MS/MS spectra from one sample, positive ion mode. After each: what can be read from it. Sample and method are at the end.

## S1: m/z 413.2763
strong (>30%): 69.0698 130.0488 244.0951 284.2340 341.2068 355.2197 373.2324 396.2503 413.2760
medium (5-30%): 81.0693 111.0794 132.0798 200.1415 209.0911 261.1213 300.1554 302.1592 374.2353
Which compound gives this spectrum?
Neutral losses: NH3 to 396.2503. Fragments with one fitting formula: 132.0798 C9H10N+, 130.0488 C5H8NO3+, 81.0693 C6H9+, 69.0698 C5H9+. tR 9.0 min.

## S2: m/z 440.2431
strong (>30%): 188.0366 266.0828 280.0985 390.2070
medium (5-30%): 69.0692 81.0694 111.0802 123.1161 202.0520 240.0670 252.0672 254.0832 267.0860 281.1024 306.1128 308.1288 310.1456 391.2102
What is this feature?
Fragments with one fitting formula: 111.0802 C7H11O+, 81.0694 C6H9+, 69.0692 C5H9+. tR 9.6 min.

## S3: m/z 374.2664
strong (>30%): 69.0693 [C5H9+] 81.0698 [C6H9+] 138.0537 [C7H8NO2+] 166.0852 [C9H12NO2+] 168.0637 [C8H10NO3+] 192.1009 [C11H14NO2+] 342.2397 [C22H32NO2+ (loss of CH4O)] 343.2431
medium (5-30%): 93.0698 [C7H9+] 95.0854 [C7H11+] 109.1004 [C8H13+] 123.1164 152.0697 [C8H10NO2+] 190.0861 [C11H12NO2+] 206.1176 [C12H16NO2+] 232.1307 [C14H18NO2+] 245.1506 248.1639 [C15H22NO2+]
Annotation?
Ion formula probably C23H36NO3+. Estimated probability 0.73. tR 9.9 min.

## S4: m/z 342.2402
strong (>30%): 69.0694 [C5H9+] 81.0696 [C6H9+] 138.0539 [C7H8NO2+] 144.0799 [C10H10N+] 190.0849 [C11H12NO2+] 218.1162 [C13H16NO2+] 231.1239 [C14H17NO2+•] 342.2397 [C22H32NO2+ precursor]
medium (5-30%): 95.0855 [C7H11+] 109.1003 [C8H13+] 191.0894 192.1008 [C11H14NO2+] 202.0849 [C12H12NO2+] 204.1008 [C12H14NO2+] 230.1160 [C14H16NO2+] 232.1309 [C14H18NO2+] 233.1379 286.1781 [C18H24NO2+ (loss of C4H8)]
What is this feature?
Ion formula probably C22H32NO2+. Estimated probability 0.66. tR 9.9 min.

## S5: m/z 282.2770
strong (>30%): 55.0536 [C4H7+] 57.0693 [C4H9+] 69.0697 [C5H9+] 71.0845 [C5H11+] 81.0694 [C6H9+] 83.0852 [C6H11+] 95.0857 [C7H11+] 107.0843 [C8H11+]
medium (5-30%): 93.0699 [C7H9+] 97.0645 [C6H9O+] 105.0687 [C8H9+] 109.1010 [C8H13+] 131.0851 145.1000 157.1002 175.1096 183.1155 185.1317
What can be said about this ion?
C18H36NO+; most likely C18H35NO as [M+H]+. No structure assigned. Estimated probability 0.70. tR 10.2 min.

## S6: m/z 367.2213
strong (>30%): 325.2106 [C20H30NaO2+ (loss of C2H2O)] 367.2205 [C22H32NaO3+ precursor]
medium (5-30%): 57.0701 [C4H9+] 69.0693 [C5H9+] 81.0702 [C6H9+] 109.0999 [C8H13+] 135.1146 326.2151 327.2260
weak (<5%): 55.0537 [C4H7+] 93.0690 133.1012 [C10H13+] 173.1318 [C13H17+] 185.1308 [C14H17+] 187.1464 199.1469 [C15H19+] 201.1603 327.0753
Annotation?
Ion formula probably C22H32NaO3+. Estimated probability 0.54. tR 10.2 min.

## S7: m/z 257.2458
strong (>30%): 57.0694 [C4H9+] 71.0852 [C5H11+] 81.0691 [C6H9+] 144.1744
medium (5-30%): 55.0534 [C4H7+] 58.0728 67.0527 71.0495 [C4H7O+] 83.0852 [C6H11+] 89.0587 93.0707 95.0844 [C7H11+] 107.0837 109.1020 129.0697 145.1012 147.1160 201.1600
What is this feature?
Ion formula probably C16H33O2+. Estimated probability 0.89. tR 10.4 min.
Possible structures for C16H32O2 [M+H]+ (probability): Butyl laurate, CCCCCCCCCCCC(=O)OCCCC (25%); Methyl pentadecanoate, CCCCCCCCCCCCCCC(=O)OC (8%); Palmitic acid, CCCCCCCCCCCCCCCC(=O)O (5%); not listed (62%)

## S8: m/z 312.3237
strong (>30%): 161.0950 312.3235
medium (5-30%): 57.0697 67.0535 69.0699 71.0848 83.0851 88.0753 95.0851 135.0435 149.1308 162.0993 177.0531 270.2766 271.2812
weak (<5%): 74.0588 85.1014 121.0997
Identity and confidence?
Ion formula probably C20H42NO+. tR 10.9 min.

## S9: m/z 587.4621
strong (>30%): 67.0539 [C5H7+] 81.0699 [C6H9+] 95.0854 [C7H11+] 109.1009 [C8H13+] 121.1000 [C9H13+] 135.1164 [C10H15+] 261.2200 [C18H29O+] 309.2412 [C19H33O3+] 335.2557 [C21H35O3+] 337.2704 [C21H37O3+] 587.4636 [C37H63O5+ precursor]
medium (5-30%): 119.0850 [C9H11+] 133.0998 [C10H13+] 147.1150 149.1314 [C11H17+] 173.1309 [C13H17+] 217.1930 [C16H25+] 307.2235 [C19H31O3+]
What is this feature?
Ion formula probably C37H63O5+. tR 11.2 min.

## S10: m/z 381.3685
strong (>30%): 55.0534 [C4H7+] 57.0692 [C4H9+] 69.0693 [C5H9+] 71.0486 [C4H7O+] 81.0692 [C6H9+] 83.0851 [C6H11+] 95.0851 [C7H11+] 97.1006 [C7H13+] 109.1006 [C8H13+] 135.1160 [C10H15+] 338.3392
medium (5-30%): 67.0540 [C5H7+] 71.0850 [C5H11+] 85.1005 [C6H13+] 111.1157 [C8H15+] 121.1008 [C9H13+] 149.1316 [C11H17+] 232.0748
What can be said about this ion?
C25H49O2+; most likely C25H48O2 as [M+H]+. No structure assigned. Estimated probability 0.72. tR 11.2 min.

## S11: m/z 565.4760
strong (>30%): 121.1005 [C9H13+] 285.2402 [C17H33O3+] 311.2550 [C19H35O3+] 313.2709 [C19H37O3+]
medium (5-30%): 60.0436 76.0384 81.0706 95.0853 [C7H11+] 109.1013 [C8H13+] 123.1159 133.0840 135.1155 [C10H15+] 137.1311 [C10H17+] 262.2515 309.2405 [C19H33O3+] 312.2560 314.2750 547.4670 [C35H63O4+ (loss of H2O)]
Best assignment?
Ion formula probably C35H65O5+. Estimated probability 0.55. tR 11.5 min.

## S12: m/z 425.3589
strong (>30%): 57.0695 [C4H9+] 71.0846 [C5H11+] 85.1006 [C6H13+] 155.0689 [C8H11O3+]
medium (5-30%): 67.0534 [C5H7+] 81.0690 [C6H9+] 83.0852 [C6H11+] 95.0854 [C7H11+] 101.0602 109.0638 [C7H9O+] 109.0998 [C8H13+] 127.0742 [C7H11O2+] 129.0550 135.1141 165.0896 [C10H13O2+] 173.0801 [C8H13O4+] 203.1261 [C10H19O4+] 383.3269
What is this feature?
C26H49O4+; most likely C26H48O4 as [M+H]+. No structure assigned. Estimated probability 0.88. tR 11.6 min.
Possible structures for C26H48O4 [M+H]+ (probability): DINCH, CC(C)CCCCCCOC(=O)C1CCCCC1C(=O)OCCCCCCC(C)C (38%); CC(C)CCCCCCCCCCCCCCCOC(=O)C1CCCCC1C(=O)O (10%); not listed (52%)

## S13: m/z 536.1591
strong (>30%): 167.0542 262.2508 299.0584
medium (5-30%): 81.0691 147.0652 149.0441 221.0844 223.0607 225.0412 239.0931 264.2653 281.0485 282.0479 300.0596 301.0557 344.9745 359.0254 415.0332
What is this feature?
Fragments with one fitting formula: 81.0691 C6H9+. tR 11.6 min.

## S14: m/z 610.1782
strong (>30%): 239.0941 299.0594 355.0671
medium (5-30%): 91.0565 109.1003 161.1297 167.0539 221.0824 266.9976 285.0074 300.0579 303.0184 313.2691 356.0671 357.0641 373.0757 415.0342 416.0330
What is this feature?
Reads as siloxane background ion. Estimated probability 0.95. tR 11.8 min.

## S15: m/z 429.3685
strong (>30%): 165.0894 [C10H13O2+]
medium (5-30%): 57.0690 [C4H9+] 71.0850 [C5H11+] 85.1008 [C6H13+] 149.0952 [C10H13O+] 163.1101 [C11H15O+] 164.0807 166.0923 177.0892 [C11H13O2+] 191.1048 [C12H15O2+] 205.1199 219.1350 429.3677 [C29H49O2+ precursor]
weak (<5%): 69.0695 81.0681 83.0853 95.0852 [C7H11+] 233.1499
What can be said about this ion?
C29H49O2+; most likely C29H48O2 as [M+H]+. No structure assigned. Estimated probability 0.77. tR 11.9 min.
Possible structures (probability): Cc1c(C)c2c(c(C)c1O)C=CC(C)(CCCC(C)CCCC(C)CCCC(C)C)O2 as [M+H]+ (30%); 13-hydroxy-alpha-tocopherol, Cc1c(C)c2c(c(C)c1O)CCC(C)(CCCC(C)CCCC(C)CCCC(C)CO)O2 as [M+H-H2O]+ (5%); Cc1c(C)c2c(c(C)c1O)CCC(C)(CCCC(C)CCCC(C)CCC1CC1C)O2 as [M+H]+ (3%); C=C(C)C(CCC(C)CCCC(C)C)CCC1(C)CCc2c(C)c(O)c(C)c(C)c2O1 as [M+H]+ (3%); not listed (59%)

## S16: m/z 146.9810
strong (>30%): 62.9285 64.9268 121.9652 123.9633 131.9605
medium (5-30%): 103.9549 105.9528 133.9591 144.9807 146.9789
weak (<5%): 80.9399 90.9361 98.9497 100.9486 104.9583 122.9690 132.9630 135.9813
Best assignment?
Reads as inorganic or metal-containing ion. Estimated probability 0.80. tR 12.6 min.

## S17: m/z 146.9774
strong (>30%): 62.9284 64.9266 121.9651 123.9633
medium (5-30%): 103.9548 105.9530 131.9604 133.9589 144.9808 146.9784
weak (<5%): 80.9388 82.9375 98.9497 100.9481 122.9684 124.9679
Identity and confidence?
Reads as inorganic or metal-containing ion. Estimated probability 0.80. tR 13.1 min.

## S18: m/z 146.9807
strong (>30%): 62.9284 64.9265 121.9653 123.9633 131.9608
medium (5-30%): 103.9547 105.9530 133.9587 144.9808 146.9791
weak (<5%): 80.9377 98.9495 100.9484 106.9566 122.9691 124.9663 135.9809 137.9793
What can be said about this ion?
Reads as inorganic or metal-containing ion. Estimated probability 0.80. tR 13.4 min.

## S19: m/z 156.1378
strong (>30%): 58.0646 [C3H8N+ (loss of C6H10O)]
medium (5-30%): 57.0691 [C4H9+ (loss of C5H9NO)] 83.0486 [C5H7O+ (loss of C4H11N)] 85.0643 [C5H9O+ (loss of C4H9N)] 102.0901 [C5H12NO+ (loss of C4H6)] 123.1157
weak (<5%): 46.0286 55.0539 59.0486 67.0532 69.0697 81.0694 140.1431 154.1212 156.1374 [C9H18NO+ precursor]
Best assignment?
[M+H]+ of C9H17NO, probably Triacetonamine, CC1(C)CC(=O)CC(C)(C)N1. Estimated probability 0.82. tR 13.7 min.
Possible structures for C9H17NO [M+H]+ (probability): Triacetonamine, CC1(C)CC(=O)CC(C)(C)N1 (82%); not listed (18%)

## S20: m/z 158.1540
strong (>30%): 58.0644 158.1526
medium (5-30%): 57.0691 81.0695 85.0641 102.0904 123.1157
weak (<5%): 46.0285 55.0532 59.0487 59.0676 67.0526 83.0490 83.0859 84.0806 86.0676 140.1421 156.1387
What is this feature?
Fragments with one fitting formula: 58.0644 C3H8N+, 57.0691 C4H9+. tR 14.5 min.

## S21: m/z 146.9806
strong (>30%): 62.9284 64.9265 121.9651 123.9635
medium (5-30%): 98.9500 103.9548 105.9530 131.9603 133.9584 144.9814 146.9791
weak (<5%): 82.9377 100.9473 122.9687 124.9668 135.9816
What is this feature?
Reads as inorganic or metal-containing ion. Estimated probability 0.80. tR 15.0 min.

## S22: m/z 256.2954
strong (>30%): 144.1735 [C9H22N+] 256.2976 [C17H38N+ precursor]
medium (5-30%): 57.0693 [C4H9+] 71.0851 [C5H11+] 145.1764
weak (<5%): 45.0326 72.0880 89.0615 128.1428 142.1589
Which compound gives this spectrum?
Ion formula probably C17H38N+. Estimated probability 0.80. tR 15.6 min.

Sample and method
Listed for the study as a whole: Taonia atomaria, Dictyota dichotoma, Dictyota spiralis, Padina pavonica
Mass spectrometer: HR-LCMS q-Tof
Material: brown alga thallus
Project: 4 seaweed surface and total metabolome Villefranche CMAPO project
Repository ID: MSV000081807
